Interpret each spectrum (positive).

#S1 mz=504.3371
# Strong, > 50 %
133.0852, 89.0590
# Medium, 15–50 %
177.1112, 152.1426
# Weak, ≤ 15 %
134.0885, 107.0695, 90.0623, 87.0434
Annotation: [M+NH4]+ of C22H46O11; best candidate, uncertain: CCOCCOCCOCCOCCOCCOCCOCCOCCOCCOCCO. Likely class: Organooxygen compounds. tR 220 s.
Candidates for C22H46O11 [M+NH4]+, with the chance of each: 0.63 CCOCCOCCOCCOCCOCCOCCOCCOCCOCCOCCO; 0.03 OCCOCCOCCOCCOCCCCOCCOCCOCCOCCOCCO; 0.34 other

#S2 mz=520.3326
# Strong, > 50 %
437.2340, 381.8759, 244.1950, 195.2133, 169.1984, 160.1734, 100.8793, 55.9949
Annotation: Tentative composition C22H50NO12+. A better scan would help confirm this. tR 210 s.

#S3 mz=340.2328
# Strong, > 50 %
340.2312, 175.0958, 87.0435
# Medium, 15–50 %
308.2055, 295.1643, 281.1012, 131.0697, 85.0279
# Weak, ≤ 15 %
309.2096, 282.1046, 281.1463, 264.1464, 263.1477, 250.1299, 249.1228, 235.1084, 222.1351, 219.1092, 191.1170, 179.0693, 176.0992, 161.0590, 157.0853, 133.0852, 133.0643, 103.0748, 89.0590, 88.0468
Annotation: Mass differences fit CH4O to 308.2055. Tentative composition C15H34NO7+. A better scan would help confirm this. tR 217 s.

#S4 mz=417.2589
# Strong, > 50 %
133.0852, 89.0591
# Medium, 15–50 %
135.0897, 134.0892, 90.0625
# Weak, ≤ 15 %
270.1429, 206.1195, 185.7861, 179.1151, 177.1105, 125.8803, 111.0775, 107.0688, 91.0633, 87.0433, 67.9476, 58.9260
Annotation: [M+H]+ of C18H38O10, probably Nonaethylene glycol, OCCOCCOCCOCCOCCOCCOCCOCCOCCO. What was isolated is the M+2 isotope of that ion. tR 208 s.

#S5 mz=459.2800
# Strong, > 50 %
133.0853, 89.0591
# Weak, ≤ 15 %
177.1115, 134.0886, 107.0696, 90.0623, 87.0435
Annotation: [M+H]+ of C20H42O11, probably decaethylene glycol, OCCOCCOCCOCCOCCOCCOCCOCCOCCOCCO. Likely class: Organooxygen compounds. tR 221 s.
Candidates for C20H42O11 [M+H]+, with the chance of each: 0.72 decaethylene glycol, OCCOCCOCCOCCOCCOCCOCCOCCOCCOCCO; 0.28 other

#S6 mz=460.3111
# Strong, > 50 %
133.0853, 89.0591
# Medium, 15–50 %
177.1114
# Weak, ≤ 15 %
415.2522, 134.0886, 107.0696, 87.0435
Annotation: [M+NH4]+ of C20H42O10; best candidate, uncertain: PEG-10EO, CCOCCOCCOCCOCCOCCOCCOCCOCCOCCO. tR 208 s.
Candidates for C20H42O10 [M+NH4]+, with the chance of each: 0.55 PEG-10EO, CCOCCOCCOCCOCCOCCOCCOCCOCCOCCO; 0.45 other

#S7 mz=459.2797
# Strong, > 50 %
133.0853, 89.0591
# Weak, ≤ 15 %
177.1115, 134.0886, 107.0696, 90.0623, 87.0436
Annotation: [M+H]+ of C20H42O11, probably decaethylene glycol, OCCOCCOCCOCCOCCOCCOCCOCCOCCOCCO. Likely class: Organooxygen compounds. tR 197 s.
Candidates for C20H42O11 [M+H]+, with the chance of each: 0.72 decaethylene glycol, OCCOCCOCCOCCOCCOCCOCCOCCOCCOCCO; 0.28 other

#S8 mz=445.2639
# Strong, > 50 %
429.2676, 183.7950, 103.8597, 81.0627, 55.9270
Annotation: Composition C19H41O11+; not identified further. A better scan would help confirm this. tR 200 s.

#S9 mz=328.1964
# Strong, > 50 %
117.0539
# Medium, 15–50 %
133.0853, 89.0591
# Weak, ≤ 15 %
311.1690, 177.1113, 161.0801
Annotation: [M+NH4]+ of C13H26O8, probably COC(=O)COCCOCCOCCOCCOCCO. Likely class: Carboxylic acids and derivatives. tR 203 s.
Candidates for C13H26O8 [M+NH4]+, with the chance of each: 0.73 COC(=O)COCCOCCOCCOCCOCCO; 0.27 other

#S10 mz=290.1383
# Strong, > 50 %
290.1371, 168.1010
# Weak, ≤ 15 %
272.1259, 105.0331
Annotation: [M+H]+ of C16H19NO4; a weak lead is Benzoylecgonine, CN1C2CCC1C(C(=O)O)C(OC(=O)c1ccccc1)C2 or something close to it. Likely class: Benzene and substituted derivatives. A better scan would help confirm this. tR 212 s.
Candidates for C16H19NO4 [M+H]+, with the chance of each: 0.48 Benzoylecgonine, CN1C2CCC1C(C(=O)O)C(OC(=O)c1ccccc1)C2; 0.18 Norcocaine, COC(=O)C1C2CCC(CC1OC(=O)c1ccccc1)N2; 0.34 other

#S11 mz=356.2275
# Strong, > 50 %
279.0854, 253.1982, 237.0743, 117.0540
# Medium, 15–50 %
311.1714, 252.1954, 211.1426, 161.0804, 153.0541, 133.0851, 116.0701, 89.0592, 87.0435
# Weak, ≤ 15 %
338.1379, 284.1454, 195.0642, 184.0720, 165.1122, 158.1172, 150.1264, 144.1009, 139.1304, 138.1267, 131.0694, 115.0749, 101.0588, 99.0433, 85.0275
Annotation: C15H34NO8+; most likely C15H30O8 as [M+NH4]+. No structure assigned. A better scan would help confirm this. tR 204 s.
Candidates for C15H30O8 [M+NH4]+, with the chance of each: 0.30 CCOCCOCCOCCOCCOCCOCC(=O)OC; 0.04 CCOC(=O)CCOCCOCCOCCOCCOCCO; 0.66 other

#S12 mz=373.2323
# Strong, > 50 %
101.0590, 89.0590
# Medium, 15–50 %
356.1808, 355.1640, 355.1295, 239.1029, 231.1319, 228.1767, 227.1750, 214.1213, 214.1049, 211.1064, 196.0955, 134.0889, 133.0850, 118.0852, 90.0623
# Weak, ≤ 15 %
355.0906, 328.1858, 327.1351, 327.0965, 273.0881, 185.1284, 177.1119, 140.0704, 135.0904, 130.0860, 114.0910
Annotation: Tentative composition C18H33N2O6+. A better scan would help confirm this. tR 196 s.

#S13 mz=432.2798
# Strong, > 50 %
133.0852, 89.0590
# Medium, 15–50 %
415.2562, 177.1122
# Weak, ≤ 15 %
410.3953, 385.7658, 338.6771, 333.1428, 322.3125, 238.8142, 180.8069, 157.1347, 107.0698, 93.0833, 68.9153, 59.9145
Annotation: [M+NH4]+ of C18H38O10, probably Nonaethylene glycol, OCCOCCOCCOCCOCCOCCOCCOCCOCCO. Likely class: Organooxygen compounds. A better scan would help confirm this. tR 207 s.
Candidates for C18H38O10 [M+NH4]+, with the chance of each: 0.72 Nonaethylene glycol, OCCOCCOCCOCCOCCOCCOCCOCCOCCO; 0.28 other

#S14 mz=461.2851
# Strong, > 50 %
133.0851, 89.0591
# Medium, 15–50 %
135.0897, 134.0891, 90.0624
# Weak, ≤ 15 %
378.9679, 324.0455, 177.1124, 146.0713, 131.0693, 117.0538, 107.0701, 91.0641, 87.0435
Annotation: Low-mass fragments fit 133.0851 C6H13O3+, 107.0701 C4H11O3+, 89.0591 C4H9O2+. Possible markers: 133.0851 (polyethylene glycol unit), 89.0591 (polyethylene glycol unit). Ranked ion formulas (unconfirmed): C22H41N2O8+ (46% of fragment height). tR 220 s.

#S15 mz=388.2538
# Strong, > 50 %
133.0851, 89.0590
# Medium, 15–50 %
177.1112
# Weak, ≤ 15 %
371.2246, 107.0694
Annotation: Mass differences fit NH3 to 371.2246. [M+NH4]+ of C16H34O9, probably Octaethylene glycol, OCCOCCOCCOCCOCCOCCOCCOCCO. Likely class: Organooxygen compounds. tR 194 s.
Candidates for C16H34O9 [M+NH4]+, with the chance of each: 0.89 Octaethylene glycol, OCCOCCOCCOCCOCCOCCOCCOCCO; 0.11 other

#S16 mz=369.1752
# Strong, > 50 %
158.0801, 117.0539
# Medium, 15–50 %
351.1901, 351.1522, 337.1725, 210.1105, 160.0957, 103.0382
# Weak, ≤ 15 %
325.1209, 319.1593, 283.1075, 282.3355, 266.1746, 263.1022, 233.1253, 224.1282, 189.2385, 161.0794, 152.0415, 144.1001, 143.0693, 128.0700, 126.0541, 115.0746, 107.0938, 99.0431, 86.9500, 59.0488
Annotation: Tentative composition C15H29O10+. A better scan would help confirm this. tR 224 s.

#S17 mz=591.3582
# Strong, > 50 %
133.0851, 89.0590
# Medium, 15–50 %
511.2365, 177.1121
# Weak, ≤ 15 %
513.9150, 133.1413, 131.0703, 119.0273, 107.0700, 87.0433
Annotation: [M+H]+ of C26H54O14, probably HO-PEG13-OH, OCCOCCOCCOCCOCCOCCOCCOCCOCCOCCOCCOCCOCCO. tR 227 s.
Candidates for C26H54O14 [M+H]+, with the chance of each: 0.78 HO-PEG13-OH, OCCOCCOCCOCCOCCOCCOCCOCCOCCOCCOCCOCCOCCO; 0.22 other

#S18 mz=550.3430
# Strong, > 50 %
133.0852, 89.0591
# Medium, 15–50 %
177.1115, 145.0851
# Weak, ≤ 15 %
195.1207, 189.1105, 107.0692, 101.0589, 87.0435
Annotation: [M+NH4]+ of C23H48O13; a weak lead is OCCOCCOCCOCC(COCCOCCO)(COCCOCCO)COCCOCCO or something close to it. tR 216 s.

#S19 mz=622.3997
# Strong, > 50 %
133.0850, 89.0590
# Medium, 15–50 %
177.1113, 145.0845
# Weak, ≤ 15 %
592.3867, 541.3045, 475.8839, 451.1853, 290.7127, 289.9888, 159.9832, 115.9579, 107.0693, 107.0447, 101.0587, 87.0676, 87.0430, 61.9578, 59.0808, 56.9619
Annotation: C27H60NO14+; most likely C27H56O14 as [M+NH4]+. No structure assigned. Likely class: Organooxygen compounds. tR 226 s.
Candidates for C27H56O14 [M+NH4]+, with the chance of each: 0.24 COCCOCCOCCOCCOCCOCCOCCOCCOCCOCCOCCOCCOCCO; 0.04 OCCOCCOCCOCCOCCOCCOCCCOCCOCCOCCOCCOCCOCCO (in silico); 0.03 CC(COCCOCCOCCOCCOCCOCCO)OCCOCCOCCOCCOCCOCCO (in silico); 0.03 CC(O)COCCOCCOCCOCCOCCOCCOCCOCCOCCOCCOCCOCCO (in silico); 0.66 other

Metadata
Source given for the study: environmental samples
MS platform: LTQ Orbitrap Elite
Material: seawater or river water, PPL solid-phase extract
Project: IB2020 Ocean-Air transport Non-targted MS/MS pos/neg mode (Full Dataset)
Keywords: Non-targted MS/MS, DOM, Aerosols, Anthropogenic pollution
